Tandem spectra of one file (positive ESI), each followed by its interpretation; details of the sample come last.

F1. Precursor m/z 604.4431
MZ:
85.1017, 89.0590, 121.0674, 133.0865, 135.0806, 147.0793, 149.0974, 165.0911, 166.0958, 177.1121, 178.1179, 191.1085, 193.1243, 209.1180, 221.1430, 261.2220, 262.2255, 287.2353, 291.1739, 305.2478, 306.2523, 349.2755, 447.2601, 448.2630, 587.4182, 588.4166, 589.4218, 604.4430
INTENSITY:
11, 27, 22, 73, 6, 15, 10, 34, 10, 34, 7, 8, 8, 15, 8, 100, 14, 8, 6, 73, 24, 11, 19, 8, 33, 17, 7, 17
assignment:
C6H13+, -, -, -, C9H11O+, -, -, C10H13O2+, -, -, -, -, -, C12H17O3+, -, C18H29O+, -, -, C21H23O+, C20H33O2+, -, -, C22H39O9+, -, -, -, -, C32H62NO9+ (precursor)
What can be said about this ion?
Ion C32H62NO9+, likely [M+NH4]+ of C32H58O9; structure open. Retention 8.0 min.
Structure candidates for C32H58O9 [M+NH4]+, most likely first: CCCCCCCCCCc1ccc(OCCOCCOCCOCCOCCOCCOCCOCCO)cc1 (in silico) 0.07 | CCCCCCCC(C)(C)c1ccc(OCCOCCOCCOCCOCCOCCOCCOCCO)cc1 (in silico) 0.04 | none of these 0.89

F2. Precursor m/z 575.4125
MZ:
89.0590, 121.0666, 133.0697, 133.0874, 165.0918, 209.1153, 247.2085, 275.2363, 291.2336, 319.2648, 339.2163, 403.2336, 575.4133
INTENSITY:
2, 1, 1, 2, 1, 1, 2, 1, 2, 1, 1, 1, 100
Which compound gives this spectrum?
Best ion formula, uncertain: C29H60NaO9+. This ion alone may not settle the call. Retention 8.1 min.

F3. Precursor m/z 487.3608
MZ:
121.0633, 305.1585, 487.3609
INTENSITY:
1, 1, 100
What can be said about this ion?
Ion C25H52NaO7+, likely [M+Na]+ of C25H52O7; structure open. This ion alone may not settle the call. Retention 8.2 min.

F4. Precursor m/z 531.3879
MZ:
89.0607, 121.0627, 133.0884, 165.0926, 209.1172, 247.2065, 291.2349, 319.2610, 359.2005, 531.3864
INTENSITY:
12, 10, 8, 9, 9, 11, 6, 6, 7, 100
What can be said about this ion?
Composition C27H56NaO8+; not identified further. This ion alone may not settle the call. Retention 8.2 min.

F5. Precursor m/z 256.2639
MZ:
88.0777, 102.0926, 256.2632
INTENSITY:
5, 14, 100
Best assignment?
Composition C16H34NO+; not identified further. This scan alone may not settle the call. Retention 8.3 min.

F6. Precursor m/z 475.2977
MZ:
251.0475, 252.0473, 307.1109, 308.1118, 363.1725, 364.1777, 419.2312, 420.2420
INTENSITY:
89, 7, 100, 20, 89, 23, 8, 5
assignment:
C12H12O4P+, -, -, -, C20H28O4P+, -, -, -
What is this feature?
Ion C28H44O4P+, likely [M+H]+ of C28H43O4P; structure open. Retention 8.3 min.
Structure candidates for C28H43O4P [M+H]+, most likely first: bis(2,4-ditert-butylphenyl) hydrogen phosphate, CC(C)(C)c1ccc(OP(=O)(O)Oc2ccc(C(C)(C)C)cc2C(C)(C)C)c(C(C)(C)C)c1 0.30 | bis(2,6-ditert-butylphenyl) hydrogen phosphate, CC(C)(C)c1cccc(C(C)(C)C)c1OP(=O)(O)Oc1c(C(C)(C)C)cccc1C(C)(C)C 0.07 | CC(C)(C)CC(C)(C)c1ccc(OP(=O)(O)Oc2ccc(C(C)(C)CC(C)(C)C)cc2)cc1 0.04 | bis(3,5-ditert-butylphenyl) hydrogen phosphate, CC(C)(C)c1cc(OP(=O)(O)Oc2cc(C(C)(C)C)cc(C(C)(C)C)c2)cc(C(C)(C)C)c1 0.03 | none of these 0.56

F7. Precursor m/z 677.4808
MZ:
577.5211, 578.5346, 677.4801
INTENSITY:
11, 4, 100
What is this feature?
Best ion formula, uncertain: C34H70NaO11+. This ion alone may not settle the call. Retention 8.4 min.

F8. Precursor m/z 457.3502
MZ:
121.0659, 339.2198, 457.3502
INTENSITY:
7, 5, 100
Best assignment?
Composition C24H50NaO6+; not identified further. This ion alone may not settle the call. Retention 8.6 min.

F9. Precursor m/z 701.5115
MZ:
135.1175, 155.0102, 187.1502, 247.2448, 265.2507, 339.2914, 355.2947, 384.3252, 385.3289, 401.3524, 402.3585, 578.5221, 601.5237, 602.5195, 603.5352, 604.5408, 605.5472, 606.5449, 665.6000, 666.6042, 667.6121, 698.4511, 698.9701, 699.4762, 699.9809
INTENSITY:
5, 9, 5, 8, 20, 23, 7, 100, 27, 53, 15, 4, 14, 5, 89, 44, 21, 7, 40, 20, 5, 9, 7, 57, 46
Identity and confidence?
Composition C39H74O8P+; not identified further. Retention 9.6 min.

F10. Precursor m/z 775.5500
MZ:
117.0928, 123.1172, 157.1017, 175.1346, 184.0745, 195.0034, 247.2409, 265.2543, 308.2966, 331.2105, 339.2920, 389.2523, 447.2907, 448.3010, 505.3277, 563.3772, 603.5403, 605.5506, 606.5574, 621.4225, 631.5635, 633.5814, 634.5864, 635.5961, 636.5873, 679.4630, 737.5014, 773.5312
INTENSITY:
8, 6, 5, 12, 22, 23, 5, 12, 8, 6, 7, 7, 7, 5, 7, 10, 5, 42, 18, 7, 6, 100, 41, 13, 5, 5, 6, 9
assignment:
-, C9H15+, C12H13+, -, -, -, -, -, -, C17H31O6+, -, C20H37O7+, -, -, C26H50O7P+, -, -, C39H73O4+, -, -, -, C41H77O4+, -, C41H79O4+, -, -, -, -
Annotation?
Ion C42H80O10P+, likely [M+H]+ of C42H79O10P; structure open. This scan alone may not settle the call. Retention 10.1 min.

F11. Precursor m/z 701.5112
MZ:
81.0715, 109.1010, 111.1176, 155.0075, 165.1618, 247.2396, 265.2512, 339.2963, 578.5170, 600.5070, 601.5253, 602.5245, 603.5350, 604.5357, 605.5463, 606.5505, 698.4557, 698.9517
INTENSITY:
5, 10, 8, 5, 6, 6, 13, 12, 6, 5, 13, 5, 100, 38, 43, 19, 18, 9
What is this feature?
Composition C39H74O8P+; not identified further. This scan alone may not settle the call. Retention 10.4 min.

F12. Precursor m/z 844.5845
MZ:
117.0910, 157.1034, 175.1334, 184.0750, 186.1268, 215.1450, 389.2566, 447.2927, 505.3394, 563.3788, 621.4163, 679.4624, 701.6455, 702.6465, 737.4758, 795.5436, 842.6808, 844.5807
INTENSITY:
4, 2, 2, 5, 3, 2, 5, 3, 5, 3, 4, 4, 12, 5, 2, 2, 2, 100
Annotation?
Best ion formula, uncertain: C49H83NO8P+. This scan alone may not settle the call. Retention 10.5 min.

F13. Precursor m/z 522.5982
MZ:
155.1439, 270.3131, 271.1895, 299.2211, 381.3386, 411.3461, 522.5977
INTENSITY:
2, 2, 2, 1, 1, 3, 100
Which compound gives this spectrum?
Composition C36H76N+; not identified further. This scan alone may not settle the call. Retention 10.8 min.

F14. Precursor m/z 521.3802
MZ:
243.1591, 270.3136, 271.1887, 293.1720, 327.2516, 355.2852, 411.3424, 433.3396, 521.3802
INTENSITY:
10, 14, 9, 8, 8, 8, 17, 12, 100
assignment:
C13H23O4+, -, C13H28NaO4+, C15H26NaO4+, C17H36NaO4+, C21H39O4+, -, -, C29H54NaO6+ (precursor)
Best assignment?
Best ion formula, uncertain: C29H54NaO6+. This scan alone may not settle the call. Retention 10.9 min.

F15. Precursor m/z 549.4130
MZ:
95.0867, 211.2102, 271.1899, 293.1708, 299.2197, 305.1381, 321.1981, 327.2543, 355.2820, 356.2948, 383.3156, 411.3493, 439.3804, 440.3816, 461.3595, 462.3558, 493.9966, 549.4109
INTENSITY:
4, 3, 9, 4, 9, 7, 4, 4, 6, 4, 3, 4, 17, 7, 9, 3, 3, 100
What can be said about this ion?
Composition C31H58NaO6+; not identified further. This scan alone may not settle the call. Retention 11.3 min.

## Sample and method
Source given for the study: food metagenome
MS platform: maXis
Method: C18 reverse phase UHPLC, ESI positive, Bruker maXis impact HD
Material: Cheese_cow_semi_hard_or_soft
Extract: ethanol-water (19:1)
Setting: solid material, frozen
Data set: GFOP - Food - Beverage - Data set 1
Tags: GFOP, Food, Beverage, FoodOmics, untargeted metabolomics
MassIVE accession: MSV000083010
